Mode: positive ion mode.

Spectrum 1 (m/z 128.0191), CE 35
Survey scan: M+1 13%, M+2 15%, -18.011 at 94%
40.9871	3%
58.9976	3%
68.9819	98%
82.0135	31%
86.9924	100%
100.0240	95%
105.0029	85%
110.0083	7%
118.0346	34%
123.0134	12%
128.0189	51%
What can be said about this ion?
Reads as magnesium adduct ion (MgC3H6NO3+). Confidence 0.73. Retention time: 0.8 min.

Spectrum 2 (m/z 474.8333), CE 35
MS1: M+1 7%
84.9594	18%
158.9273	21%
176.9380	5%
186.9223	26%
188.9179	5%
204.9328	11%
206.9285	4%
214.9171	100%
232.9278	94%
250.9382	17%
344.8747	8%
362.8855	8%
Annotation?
Reads as inorganic or metal-containing ion. Confidence 0.80. Retention time: 0.8 min.

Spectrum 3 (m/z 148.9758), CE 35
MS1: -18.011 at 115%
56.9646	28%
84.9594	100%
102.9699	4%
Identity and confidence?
Reads as inorganic or metal-containing ion. Confidence 0.80. Retention time: 0.8 min.

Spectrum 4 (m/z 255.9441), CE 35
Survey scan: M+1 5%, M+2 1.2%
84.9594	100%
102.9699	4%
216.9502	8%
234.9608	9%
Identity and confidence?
Reads as inorganic or metal-containing ion. Confidence 0.80. Retention time: 0.9 min.

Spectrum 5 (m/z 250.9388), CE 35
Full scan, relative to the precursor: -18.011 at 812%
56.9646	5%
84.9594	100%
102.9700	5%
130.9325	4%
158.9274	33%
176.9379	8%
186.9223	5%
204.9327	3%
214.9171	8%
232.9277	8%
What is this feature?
Reads as inorganic or metal-containing ion. Confidence 0.80. Retention time: 0.9 min.

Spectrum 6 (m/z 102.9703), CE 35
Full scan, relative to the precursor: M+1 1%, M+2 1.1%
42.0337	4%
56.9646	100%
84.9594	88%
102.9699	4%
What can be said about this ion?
Reads as inorganic or metal-containing ion. Confidence 0.65. Retention time: 0.9 min.

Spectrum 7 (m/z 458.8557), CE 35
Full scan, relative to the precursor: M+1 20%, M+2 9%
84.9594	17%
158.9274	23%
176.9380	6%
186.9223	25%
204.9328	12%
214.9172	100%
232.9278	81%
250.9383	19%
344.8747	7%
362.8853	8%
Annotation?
Reads as inorganic or metal-containing ion. Confidence 0.80. Retention time: 0.9 min.

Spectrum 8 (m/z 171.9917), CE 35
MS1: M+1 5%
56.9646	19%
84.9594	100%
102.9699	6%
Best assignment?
Reads as inorganic or metal-containing ion. Confidence 0.80. Retention time: 0.8 min.

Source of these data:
Organism or sample type: Homo sapiens
Mass spectrometer: Thermo Orbitrap Fusion Lumos Tribrid
Study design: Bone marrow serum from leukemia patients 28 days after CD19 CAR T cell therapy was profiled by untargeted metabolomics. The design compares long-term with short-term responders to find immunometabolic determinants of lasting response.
This injection: method: reversed-phase positive; material: bone marrow serum; treatment: CD19 CAR T cell therapy; clinical group: leukemia, short-term responder to CD19 CAR T therapy; time: day 28 after CAR T infusion
Data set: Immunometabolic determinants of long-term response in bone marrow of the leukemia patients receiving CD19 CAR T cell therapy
